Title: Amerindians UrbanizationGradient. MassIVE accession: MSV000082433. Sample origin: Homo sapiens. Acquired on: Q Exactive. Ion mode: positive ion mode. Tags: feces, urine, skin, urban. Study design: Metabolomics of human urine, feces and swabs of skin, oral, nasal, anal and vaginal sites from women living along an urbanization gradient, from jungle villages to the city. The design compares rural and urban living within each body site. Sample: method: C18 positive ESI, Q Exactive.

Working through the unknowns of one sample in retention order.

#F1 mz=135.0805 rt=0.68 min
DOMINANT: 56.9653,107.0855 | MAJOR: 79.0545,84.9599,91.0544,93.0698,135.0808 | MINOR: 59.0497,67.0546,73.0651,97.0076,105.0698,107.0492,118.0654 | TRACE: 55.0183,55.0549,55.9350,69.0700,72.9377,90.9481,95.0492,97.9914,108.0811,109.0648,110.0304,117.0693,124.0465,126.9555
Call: Losses from the precursor: CO to 107.0855, C2H4 to 107.0492, CH2O to 105.0698, C2H2O to 93.0698. Small ions: 117.0693 C9H9+, 107.0855 C8H11+, 105.0698 C8H9+, 93.0698 C7H9+, 91.0544 C7H7+, 79.0545 C6H7+, 69.0700 C5H9+, 67.0546 C5H7+, 59.0497 C3H7O+, 55.0549 C4H7+, 55.0183 C3H3O+. Commonly read as 91.0544 (benzyl or tropylium), though other structures fit. No formula scored well. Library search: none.

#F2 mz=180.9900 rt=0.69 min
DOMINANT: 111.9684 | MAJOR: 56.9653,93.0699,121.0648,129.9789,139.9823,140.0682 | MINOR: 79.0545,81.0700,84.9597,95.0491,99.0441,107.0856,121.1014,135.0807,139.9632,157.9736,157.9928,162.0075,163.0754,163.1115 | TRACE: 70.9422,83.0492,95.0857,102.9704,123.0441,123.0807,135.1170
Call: Probably not a sample metabolite as such: calcium adduct ion, CaC3H6N2O3Na+. Estimated probability 0.59.

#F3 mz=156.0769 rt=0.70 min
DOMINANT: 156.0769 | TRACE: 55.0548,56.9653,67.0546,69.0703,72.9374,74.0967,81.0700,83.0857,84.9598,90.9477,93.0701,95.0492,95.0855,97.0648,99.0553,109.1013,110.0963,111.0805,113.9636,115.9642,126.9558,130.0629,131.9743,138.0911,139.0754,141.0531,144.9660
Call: Ion formula probably C6H10N3O2+. The call may need more than this one scan.
